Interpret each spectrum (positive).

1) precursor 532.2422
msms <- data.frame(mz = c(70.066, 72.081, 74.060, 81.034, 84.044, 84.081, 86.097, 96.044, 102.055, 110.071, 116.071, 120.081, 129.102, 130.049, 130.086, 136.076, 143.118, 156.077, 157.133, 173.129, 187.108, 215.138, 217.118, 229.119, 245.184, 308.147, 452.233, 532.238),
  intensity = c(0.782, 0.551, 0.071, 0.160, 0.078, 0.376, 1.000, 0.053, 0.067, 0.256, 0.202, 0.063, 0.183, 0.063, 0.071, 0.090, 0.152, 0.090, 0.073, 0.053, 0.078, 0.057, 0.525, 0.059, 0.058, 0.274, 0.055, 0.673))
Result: Low-mass fragments fit 130.086 C6H12NO2+, 130.049 C5H8NO3+, 120.081 C8H10N+, 116.071 C5H10NO2+, 102.055 C4H8NO2+, 86.097 C5H12N+, 84.081 C5H10N+, 84.044 C4H6NO+, 81.034 C5H5O+, 74.060 C3H8NO+, 72.081 C4H10N+, 70.066 C4H8N+. No confident formula. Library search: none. RT = 110 s

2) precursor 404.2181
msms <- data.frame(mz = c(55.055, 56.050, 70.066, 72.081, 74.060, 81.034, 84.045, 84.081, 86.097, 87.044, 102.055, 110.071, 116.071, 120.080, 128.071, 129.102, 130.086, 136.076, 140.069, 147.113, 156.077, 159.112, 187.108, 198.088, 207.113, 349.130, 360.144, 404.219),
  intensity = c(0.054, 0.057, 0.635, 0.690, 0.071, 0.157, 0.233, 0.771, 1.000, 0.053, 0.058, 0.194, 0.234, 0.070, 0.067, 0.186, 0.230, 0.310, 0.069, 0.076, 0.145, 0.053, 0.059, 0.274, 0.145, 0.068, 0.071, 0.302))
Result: Low-mass fragments fit 136.076 C8H10NO+, 130.086 C6H12NO2+, 120.080 C8H10N+, 116.071 C5H10NO2+, 110.071 C5H8N3+, 102.055 C4H8NO2+, 87.044 C4H7O2+, 86.097 C5H12N+, 84.081 C5H10N+, 84.045 C4H6NO+, 74.060 C3H8NO+, 72.081 C4H10N+, 70.066 C4H8N+, 56.050 C3H6N+, 55.055 C4H7+. Formula candidates: C21H30N3O5+ (92% of fragment height). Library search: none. RT = 112 s

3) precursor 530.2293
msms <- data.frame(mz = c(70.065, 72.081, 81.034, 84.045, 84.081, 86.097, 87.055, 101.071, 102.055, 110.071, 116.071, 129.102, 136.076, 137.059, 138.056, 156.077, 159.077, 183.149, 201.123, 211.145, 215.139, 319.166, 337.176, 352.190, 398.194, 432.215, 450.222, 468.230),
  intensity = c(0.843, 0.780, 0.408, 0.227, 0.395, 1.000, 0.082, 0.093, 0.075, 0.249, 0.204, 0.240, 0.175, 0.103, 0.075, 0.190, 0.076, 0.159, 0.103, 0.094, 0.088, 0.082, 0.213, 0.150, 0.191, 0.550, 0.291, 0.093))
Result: Low-mass fragments fit 156.077 C6H10N3O2+, 138.056 C7H8NO2+, 116.071 C5H10NO2+, 110.071 C5H8N3+, 102.055 C4H8NO2+, 101.071 C4H9N2O+, 87.055 C3H7N2O+, 86.097 C5H12N+, 84.081 C5H10N+, 84.045 C4H6NO+, 81.034 C5H5O+, 72.081 C4H10N+, 70.065 C4H8N+. No confident formula. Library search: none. RT = 116 s

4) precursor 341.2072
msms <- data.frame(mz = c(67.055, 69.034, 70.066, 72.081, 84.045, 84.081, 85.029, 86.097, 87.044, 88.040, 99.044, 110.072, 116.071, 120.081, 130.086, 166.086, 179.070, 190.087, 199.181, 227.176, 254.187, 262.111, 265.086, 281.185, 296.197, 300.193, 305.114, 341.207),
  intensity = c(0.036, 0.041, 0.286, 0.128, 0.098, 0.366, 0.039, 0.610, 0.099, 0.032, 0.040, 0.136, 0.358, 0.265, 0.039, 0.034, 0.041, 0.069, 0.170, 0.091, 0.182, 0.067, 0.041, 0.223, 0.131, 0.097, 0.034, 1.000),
  annotation = c("C5H7+", "C4H5O+", "C4H8N+", "C4H10N+", "C4H6NO+", "C5H10N+", "C4H5O2+", "C5H12N+", "C4H7O2+", "C3H6NO2+", "C5H7O2+", NA, "C5H10NO2+", "C8H10N+", "C6H12NO2+", "C9H12NO2+", "C10H11O3+", NA, "C11H23N2O+", "C12H23N2O2+", NA, NA, NA, "C15H25N2O3+ (loss of C2H4O2)", NA, NA, NA, "C17H29N2O5+ precursor"))
Result: Tentative composition C17H29N2O5+. Estimated probability 0.57. RT = 120 s

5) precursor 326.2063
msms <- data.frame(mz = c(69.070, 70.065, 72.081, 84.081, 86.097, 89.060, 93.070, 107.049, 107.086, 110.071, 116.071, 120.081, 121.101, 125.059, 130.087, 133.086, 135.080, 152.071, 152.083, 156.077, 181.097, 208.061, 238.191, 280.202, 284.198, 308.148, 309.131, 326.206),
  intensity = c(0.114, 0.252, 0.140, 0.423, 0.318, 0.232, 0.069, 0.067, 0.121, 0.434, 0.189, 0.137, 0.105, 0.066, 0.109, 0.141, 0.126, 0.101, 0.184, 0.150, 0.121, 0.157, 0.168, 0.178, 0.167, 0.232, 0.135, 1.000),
  annotation = c("C5H9+", "C4H8N+", "C4H10N+", "C5H10N+", "C5H12N+", NA, "C7H9+", "C7H7O+", "C8H11+", "C5H8N3+", "C5H10NO2+", "C8H10N+", NA, "C7H9O2+", "C6H12NO2+", NA, "C9H11O+", "C8H10NO2+", "C7H10N3O+", "C6H10N3O2+", "C9H13N2O2+", NA, "C13H24N3O+ (loss of C3H4O3)", "C15H26N3O2+ (loss of CH2O2)", "C14H26N3O3+ (loss of C2H2O)", NA, NA, "C16H28N3O4+ precursor"))
Result: C16H28N3O4+; most likely C16H27N3O4 as [M+H]+. No structure assigned. A better scan would help confirm this. Estimated probability 0.75. RT = 131 s

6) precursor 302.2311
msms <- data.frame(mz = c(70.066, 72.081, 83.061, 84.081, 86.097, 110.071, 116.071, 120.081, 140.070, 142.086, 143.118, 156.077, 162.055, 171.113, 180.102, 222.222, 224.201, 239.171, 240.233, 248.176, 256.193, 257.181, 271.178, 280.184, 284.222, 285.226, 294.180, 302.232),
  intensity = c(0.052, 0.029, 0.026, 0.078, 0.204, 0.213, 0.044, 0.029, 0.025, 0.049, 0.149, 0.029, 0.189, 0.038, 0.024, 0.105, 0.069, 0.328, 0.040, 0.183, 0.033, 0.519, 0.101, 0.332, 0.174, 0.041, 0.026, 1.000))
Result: Mass differences fit H2O to 284.222. Low-mass fragments fit 116.071 C5H10NO2+, 86.097 C5H12N+, 84.081 C5H10N+, 72.081 C4H10N+, 70.066 C4H8N+. No confident formula. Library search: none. RT = 133 s

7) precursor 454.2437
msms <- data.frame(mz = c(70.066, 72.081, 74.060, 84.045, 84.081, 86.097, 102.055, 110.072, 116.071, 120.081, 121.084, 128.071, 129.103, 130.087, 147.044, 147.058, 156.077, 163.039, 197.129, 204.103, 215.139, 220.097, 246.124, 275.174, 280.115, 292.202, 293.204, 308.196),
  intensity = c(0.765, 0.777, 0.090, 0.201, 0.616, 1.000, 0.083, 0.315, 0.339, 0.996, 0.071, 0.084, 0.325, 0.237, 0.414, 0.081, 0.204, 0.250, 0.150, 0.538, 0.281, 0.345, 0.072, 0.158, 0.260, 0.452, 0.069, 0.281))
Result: Low-mass fragments fit 130.087 C6H12NO2+, 129.103 C6H13N2O+, 120.081 C8H10N+, 116.071 C5H10NO2+, 102.055 C4H8NO2+, 86.097 C5H12N+, 84.081 C5H10N+, 84.045 C4H6NO+, 74.060 C3H8NO+, 72.081 C4H10N+, 70.066 C4H8N+. No confident formula. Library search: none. RT = 142 s

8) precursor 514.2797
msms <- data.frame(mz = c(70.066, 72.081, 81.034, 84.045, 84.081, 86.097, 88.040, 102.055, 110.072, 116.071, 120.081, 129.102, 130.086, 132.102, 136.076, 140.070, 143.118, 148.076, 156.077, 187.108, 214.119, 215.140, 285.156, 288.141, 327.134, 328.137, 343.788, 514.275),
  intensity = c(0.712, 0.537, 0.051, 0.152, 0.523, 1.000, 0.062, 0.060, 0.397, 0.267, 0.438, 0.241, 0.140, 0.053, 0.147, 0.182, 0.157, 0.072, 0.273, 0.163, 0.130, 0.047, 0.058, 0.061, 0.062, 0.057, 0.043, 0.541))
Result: Low-mass fragments fit 143.118 C7H15N2O+, 136.076 C8H10NO+, 132.102 C6H14NO2+, 130.086 C6H12NO2+, 129.102 C6H13N2O+, 120.081 C8H10N+, 116.071 C5H10NO2+, 102.055 C4H8NO2+, 88.040 C3H6NO2+, 86.097 C5H12N+, 84.081 C5H10N+, 84.045 C4H6NO+, 81.034 C5H5O+, 72.081 C4H10N+, 70.066 C4H8N+. No confident formula. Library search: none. RT = 143 s

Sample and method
Species: Mus musculus
Acquired on: Q Exactive
This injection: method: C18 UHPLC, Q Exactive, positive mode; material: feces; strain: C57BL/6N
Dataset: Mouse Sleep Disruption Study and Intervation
Tags: Sleep Disruption
